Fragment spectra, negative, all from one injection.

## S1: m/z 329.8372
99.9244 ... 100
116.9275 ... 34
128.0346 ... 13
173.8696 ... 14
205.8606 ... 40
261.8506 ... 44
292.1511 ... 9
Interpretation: Reads as inorganic or metal-containing ion. Estimated probability 0.80. Retention time: 2.3 min. Collision energy 40.

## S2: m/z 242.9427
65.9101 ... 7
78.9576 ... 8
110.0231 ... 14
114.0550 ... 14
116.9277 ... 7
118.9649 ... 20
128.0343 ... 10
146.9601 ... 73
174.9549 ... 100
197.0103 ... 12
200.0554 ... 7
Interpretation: No formula scored well. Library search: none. Retention time: 2.3 min. Collision energy 40.

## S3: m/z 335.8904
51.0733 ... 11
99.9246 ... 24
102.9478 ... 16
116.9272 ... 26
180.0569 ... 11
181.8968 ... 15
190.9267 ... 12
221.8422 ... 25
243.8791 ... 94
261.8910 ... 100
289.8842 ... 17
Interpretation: Reads as inorganic or metal-containing ion. Estimated probability 0.80. Retention time: 2.3 min. Collision energy 40.

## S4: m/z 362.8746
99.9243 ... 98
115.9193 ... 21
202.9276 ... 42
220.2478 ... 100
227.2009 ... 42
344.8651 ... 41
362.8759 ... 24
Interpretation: Reads as inorganic or metal-containing ion. Estimated probability 0.80. Retention time: 2.3 min. Collision energy 40.

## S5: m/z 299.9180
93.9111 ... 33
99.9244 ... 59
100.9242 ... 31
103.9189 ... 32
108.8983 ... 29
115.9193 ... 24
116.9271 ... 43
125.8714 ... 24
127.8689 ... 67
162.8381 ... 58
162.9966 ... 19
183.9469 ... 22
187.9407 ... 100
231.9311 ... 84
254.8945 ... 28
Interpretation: Reads as inorganic or metal-containing ion. Estimated probability 0.65. The spectrum may be mixed. Retention time: 2.3 min. Collision energy 40.

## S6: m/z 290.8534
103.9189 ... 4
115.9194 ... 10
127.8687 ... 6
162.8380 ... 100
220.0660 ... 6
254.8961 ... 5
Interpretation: Reads as inorganic or metal-containing ion. Estimated probability 0.80. The spectrum may be mixed. Retention time: 2.3 min. Collision energy 40.

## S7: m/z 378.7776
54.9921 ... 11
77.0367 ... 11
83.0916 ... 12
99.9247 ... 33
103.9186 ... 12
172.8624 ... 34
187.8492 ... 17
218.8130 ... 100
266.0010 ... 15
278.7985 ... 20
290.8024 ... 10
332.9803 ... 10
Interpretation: Reads as inorganic or metal-containing ion. Estimated probability 0.65. Retention time: 2.3 min. Collision energy 40.

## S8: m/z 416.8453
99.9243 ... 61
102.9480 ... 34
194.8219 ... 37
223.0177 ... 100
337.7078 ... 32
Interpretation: Reads as inorganic or metal-containing ion. Estimated probability 0.65. Retention time: 2.3 min. Collision energy 40.

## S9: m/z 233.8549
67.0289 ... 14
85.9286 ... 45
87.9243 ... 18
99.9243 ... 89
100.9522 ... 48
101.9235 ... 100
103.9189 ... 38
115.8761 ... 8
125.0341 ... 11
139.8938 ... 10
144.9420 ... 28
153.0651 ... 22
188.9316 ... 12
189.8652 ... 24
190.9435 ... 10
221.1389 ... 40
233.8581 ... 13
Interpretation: Reads as inorganic or metal-containing ion. Estimated probability 0.80. The spectrum may be mixed. Retention time: 2.3 min. Collision energy 40.

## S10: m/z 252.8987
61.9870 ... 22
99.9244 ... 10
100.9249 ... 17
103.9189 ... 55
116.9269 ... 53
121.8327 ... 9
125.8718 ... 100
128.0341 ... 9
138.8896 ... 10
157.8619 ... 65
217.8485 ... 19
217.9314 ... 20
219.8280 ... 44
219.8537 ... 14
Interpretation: Reads as inorganic or metal-containing ion. Estimated probability 0.80. The spectrum may be mixed. Retention time: 2.3 min. Collision energy 40.

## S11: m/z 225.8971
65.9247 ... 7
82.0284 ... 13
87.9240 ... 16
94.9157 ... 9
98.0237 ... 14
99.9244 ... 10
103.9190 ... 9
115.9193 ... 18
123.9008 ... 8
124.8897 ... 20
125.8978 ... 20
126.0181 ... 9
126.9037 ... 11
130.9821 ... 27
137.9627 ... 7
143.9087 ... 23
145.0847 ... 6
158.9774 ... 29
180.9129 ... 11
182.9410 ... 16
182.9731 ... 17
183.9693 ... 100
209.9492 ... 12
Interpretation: Reads as inorganic or metal-containing ion. Estimated probability 0.65. Retention time: 2.3 min. Collision energy 40.

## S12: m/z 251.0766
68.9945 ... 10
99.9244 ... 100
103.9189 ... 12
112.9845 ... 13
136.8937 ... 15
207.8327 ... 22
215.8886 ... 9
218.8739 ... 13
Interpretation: Reads as inorganic or metal-containing ion. Estimated probability 0.80. The spectrum may be mixed. Retention time: 2.3 min. Collision energy 40.

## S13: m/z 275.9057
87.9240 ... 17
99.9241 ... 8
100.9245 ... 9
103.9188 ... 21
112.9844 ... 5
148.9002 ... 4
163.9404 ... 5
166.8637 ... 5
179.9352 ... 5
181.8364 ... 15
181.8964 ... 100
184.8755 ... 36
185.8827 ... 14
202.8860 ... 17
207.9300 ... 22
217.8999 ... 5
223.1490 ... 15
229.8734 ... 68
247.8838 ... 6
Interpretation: Reads as inorganic or metal-containing ion. Estimated probability 0.80. The spectrum may be mixed. Retention time: 2.3 min. Collision energy 40.

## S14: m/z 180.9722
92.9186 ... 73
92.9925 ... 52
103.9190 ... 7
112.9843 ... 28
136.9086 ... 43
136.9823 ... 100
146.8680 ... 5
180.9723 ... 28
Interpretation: Reads as inorganic or metal-containing ion. Estimated probability 0.80. Retention time: 2.3 min. Collision energy 40.

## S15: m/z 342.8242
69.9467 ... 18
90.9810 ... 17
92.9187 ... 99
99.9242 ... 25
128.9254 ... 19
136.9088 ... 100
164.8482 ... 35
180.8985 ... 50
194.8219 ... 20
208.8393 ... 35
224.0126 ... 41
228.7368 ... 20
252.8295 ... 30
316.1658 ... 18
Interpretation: Reads as inorganic or metal-containing ion. Estimated probability 0.80. Retention time: 2.3 min. Collision energy 40.

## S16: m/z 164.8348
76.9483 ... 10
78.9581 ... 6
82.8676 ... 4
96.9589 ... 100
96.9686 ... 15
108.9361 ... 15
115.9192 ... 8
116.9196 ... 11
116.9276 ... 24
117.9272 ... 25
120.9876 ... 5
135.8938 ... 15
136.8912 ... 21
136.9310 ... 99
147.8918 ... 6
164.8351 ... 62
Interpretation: Reads as inorganic or metal-containing ion. Estimated probability 0.80. The spectrum may be mixed. Retention time: 2.3 min. Collision energy 40.

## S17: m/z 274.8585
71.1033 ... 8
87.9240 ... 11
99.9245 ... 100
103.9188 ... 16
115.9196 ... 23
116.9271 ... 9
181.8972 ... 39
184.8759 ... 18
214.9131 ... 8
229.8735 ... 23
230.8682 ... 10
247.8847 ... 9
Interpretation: Reads as inorganic or metal-containing ion. Estimated probability 0.80. Retention time: 2.3 min. Collision energy 40.

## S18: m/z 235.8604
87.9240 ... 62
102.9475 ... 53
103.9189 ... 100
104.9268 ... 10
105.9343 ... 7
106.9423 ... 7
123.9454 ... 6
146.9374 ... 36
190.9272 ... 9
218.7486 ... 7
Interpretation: Reads as inorganic or metal-containing ion. Estimated probability 0.80. The spectrum may be mixed. Retention time: 2.3 min. Collision energy 40.

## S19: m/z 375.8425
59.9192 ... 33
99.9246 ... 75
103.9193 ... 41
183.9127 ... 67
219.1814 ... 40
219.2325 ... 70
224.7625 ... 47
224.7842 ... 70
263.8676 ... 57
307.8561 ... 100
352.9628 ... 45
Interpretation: Reads as inorganic or metal-containing ion. Estimated probability 0.65. Retention time: 2.3 min. Collision energy 40.

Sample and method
Source: Edwardsiella tarda
Mass spectrometer: Agilent 6470A
This injection: strain: ATCC 15947; time: 5 h; material: Bacterial cells; treatment: control (no arginine); medium: M9 minimal medium; sample source: Wild-type
Project: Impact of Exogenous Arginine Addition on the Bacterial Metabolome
